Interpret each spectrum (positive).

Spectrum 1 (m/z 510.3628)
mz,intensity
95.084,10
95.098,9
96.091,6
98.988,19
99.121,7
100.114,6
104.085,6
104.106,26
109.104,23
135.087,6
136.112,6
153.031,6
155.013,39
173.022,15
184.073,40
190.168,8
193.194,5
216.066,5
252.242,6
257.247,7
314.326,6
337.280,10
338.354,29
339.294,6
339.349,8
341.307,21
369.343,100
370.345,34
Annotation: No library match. No formula scored well. Losses from the precursor: C2H8NO4P to 369.343. By mass alone: 104.106 C5H14NO+. Possible markers: 104.106 (choline). Retention time: 479 s.

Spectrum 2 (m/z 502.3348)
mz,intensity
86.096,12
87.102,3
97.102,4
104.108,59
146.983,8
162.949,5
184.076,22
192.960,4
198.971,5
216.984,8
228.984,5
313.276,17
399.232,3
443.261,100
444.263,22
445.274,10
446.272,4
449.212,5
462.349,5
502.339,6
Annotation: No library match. No formula scored well. Losses from the precursor: C3H9N to 443.261. By mass alone: 104.108 C5H14NO+, 86.096 C5H12N+. Possible markers: 104.108 (choline). Retention time: 415 s.

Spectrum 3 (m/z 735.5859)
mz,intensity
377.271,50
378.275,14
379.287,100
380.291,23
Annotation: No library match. Ranked ion formulas (unconfirmed): C41H84O8P+ 0.16. Retention time: 512 s.

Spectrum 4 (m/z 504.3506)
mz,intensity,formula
86.098,10,C5H12N+
104.108,51,C5H14NO+
146.984,16,C4H4O4P+
163.016,4,
172.956,3,
176.992,3,
184.075,18,
216.977,4,
313.279,23,
401.245,4,
443.260,33,
444.271,8,
445.276,100,C23H42O6P+ (loss of C3H9N)
446.279,26,
504.354,6,
Annotation: Tentative composition C26H51NO6P+. A better scan would help confirm this. Retention time: 412 s.

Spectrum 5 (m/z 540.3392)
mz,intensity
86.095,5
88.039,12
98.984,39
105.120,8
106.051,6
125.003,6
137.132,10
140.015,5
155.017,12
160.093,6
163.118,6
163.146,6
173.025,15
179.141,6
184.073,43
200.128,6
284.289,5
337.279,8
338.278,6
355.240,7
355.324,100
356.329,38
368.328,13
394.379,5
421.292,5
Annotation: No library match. No formula scored well. By mass alone: 88.039 C3H6NO2+, 86.095 C5H12N+. Retention time: 456 s.

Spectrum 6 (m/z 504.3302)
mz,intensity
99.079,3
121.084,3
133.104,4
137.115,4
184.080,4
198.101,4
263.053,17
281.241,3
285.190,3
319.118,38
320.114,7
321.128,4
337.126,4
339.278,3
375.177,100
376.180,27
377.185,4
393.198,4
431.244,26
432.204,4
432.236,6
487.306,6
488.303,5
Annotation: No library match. No formula scored well. Retention time: 505 s.

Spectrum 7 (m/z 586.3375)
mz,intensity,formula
112.078,3,
122.060,15,C7H8NO+
140.073,20,
141.075,4,
155.010,4,
158.082,63,C7H12NO3+
170.079,3,
176.093,29,C7H14NO4+
177.100,3,
220.037,22,
239.238,5,C16H31O+
250.045,5,
276.064,9,
294.075,15,
313.276,100,C19H37O3+
314.276,32,
337.273,3,
514.306,5,
515.294,5,C23H48O10P+ (loss of C3H5NO)
532.307,13,
533.315,5,
586.332,3,precursor
Annotation: Ion C26H53NO11P+, likely [M+H]+ of C26H52NO11P; structure open. Class: Glycerophospholipids. Retention time: 391 s.

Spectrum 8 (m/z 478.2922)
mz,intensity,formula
98.981,4,
104.105,8,
109.105,4,
124.999,10,C2H6O4P+
184.073,26,C5H15NO4P+
240.099,4,
306.278,100,C20H36NO+
307.280,37,
417.234,6,
Annotation: [M+H]+ of C23H44NO7P; a weak lead is GP-NAE 18:2, CCCCCC=CCC=CCCCCCCCC(=O)NCCOP(=O)(O)OCC(O)CO or something close to it. Class: Glycerophospholipids. Retention time: 373 s.
Chance of each structure for C23H44NO7P [M+H]+: 55% GP-NAE 18:2, CCCCCC=CCC=CCCCCCCCC(=O)NCCOP(=O)(O)OCC(O)CO; 45% not listed

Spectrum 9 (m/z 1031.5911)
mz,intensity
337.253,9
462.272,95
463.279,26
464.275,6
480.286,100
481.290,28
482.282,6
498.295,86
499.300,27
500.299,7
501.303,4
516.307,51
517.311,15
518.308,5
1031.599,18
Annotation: Tentative composition C52H91N2O14S2+. A better scan would help confirm this. Retention time: 276 s.

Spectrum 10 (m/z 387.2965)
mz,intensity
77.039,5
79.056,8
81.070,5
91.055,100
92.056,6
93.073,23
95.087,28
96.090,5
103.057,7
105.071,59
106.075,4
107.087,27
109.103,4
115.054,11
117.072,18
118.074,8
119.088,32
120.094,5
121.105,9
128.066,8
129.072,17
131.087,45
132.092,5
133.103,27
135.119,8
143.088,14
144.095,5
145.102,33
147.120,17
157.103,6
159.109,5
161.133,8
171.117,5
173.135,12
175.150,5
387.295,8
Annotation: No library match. No formula scored well. By mass alone: 107.087 C8H11+, 79.056 C6H7+. Retention time: 468 s.

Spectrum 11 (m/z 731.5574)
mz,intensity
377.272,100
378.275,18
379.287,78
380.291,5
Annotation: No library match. Ranked ion formulas (unconfirmed): C48H75O5+ 0.13. Retention time: 511 s.

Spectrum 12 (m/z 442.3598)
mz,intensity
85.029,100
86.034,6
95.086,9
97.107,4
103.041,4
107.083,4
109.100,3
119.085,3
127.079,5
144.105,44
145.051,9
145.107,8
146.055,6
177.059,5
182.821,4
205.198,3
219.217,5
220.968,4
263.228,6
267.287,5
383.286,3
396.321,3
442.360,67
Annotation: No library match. No formula scored well. By mass alone: 95.086 C7H11+, 85.029 C4H5O2+. Retention time: 415 s.

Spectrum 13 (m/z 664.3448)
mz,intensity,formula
91.054,3,
119.086,4,
129.055,8,C6H9O3+
133.102,5,C10H13+
135.117,4,
152.072,4,C8H10NO2+
157.100,4,
171.118,4,
188.093,20,C8H14NO4+
203.179,13,C15H23+
206.100,3,
220.036,23,C7H11NO5P+
221.041,3,
250.049,3,
268.057,8,
269.225,6,C20H29+
286.072,4,
304.078,4,
361.274,100,C23H37O3+
362.279,23,
363.276,3,
Annotation: Ion C31H55NO12P+, likely [M+H]+ of C31H54NO12P; structure open. Retention time: 368 s.
Chance of each structure for C31H54NO12P [M+H]+: 15% CCCCCC=CCC=CCC=CCC=CCCCC(=O)OC(CO)COP(=O)(O)OCCNCC1(O)OCC(O)C(O)C1O (in silico); 6% CCCCCC=CCC=CCC=CCC=CCCCC(=O)OCC(O)COP(=O)(O)OCCNCC1(O)OCC(O)C(O)C1O (in silico); 79% not listed

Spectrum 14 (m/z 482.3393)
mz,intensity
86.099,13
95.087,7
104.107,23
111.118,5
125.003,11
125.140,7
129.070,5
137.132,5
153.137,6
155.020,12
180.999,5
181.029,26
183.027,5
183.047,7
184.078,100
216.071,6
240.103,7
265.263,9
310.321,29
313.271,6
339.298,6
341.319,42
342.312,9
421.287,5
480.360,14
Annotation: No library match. No formula scored well. Losses from the precursor: C2H8NO4P to 341.319. By mass alone: 104.107 C5H14NO+, 95.087 C7H11+. Possible markers: 104.107 (choline). Retention time: 443 s.

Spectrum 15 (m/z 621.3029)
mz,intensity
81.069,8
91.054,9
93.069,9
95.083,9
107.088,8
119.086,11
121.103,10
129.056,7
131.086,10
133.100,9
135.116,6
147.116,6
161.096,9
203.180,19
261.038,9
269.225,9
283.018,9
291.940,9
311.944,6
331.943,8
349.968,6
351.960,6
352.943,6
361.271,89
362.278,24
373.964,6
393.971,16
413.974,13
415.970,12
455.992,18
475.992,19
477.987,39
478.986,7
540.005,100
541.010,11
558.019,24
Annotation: The ion is C29H50O12P+. Some main peaks are unassigned, so the spectrum may be mixed. Retention time: 370 s.

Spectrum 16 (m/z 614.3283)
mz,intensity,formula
95.085,4,
104.052,4,
109.068,4,
135.121,5,
136.082,5,
149.131,6,C11H17+
152.069,5,C8H10NO2+
184.021,4,
184.072,9,C5H15NO4P+
188.089,5,
197.125,4,
219.206,5,
220.042,12,
252.093,4,
268.047,7,C11H10NO7+
281.126,4,
283.009,4,
286.068,8,
287.000,5,
311.256,100,C19H35O3+
312.216,5,C17H30NO4+
312.258,29,
488.216,4,
Annotation: Tentative composition C27H53NO12P+. Retention time: 354 s.

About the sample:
Source: Mus musculus
MS platform: maXis
Background: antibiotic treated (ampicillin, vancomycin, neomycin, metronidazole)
Extract: methanol-water (7:3)
Material: stomach
Method: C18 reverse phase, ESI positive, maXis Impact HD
Health: healthy
Treatment: vehicle gavage
Data set: Antibiotic Mice All Tissue
MassIVE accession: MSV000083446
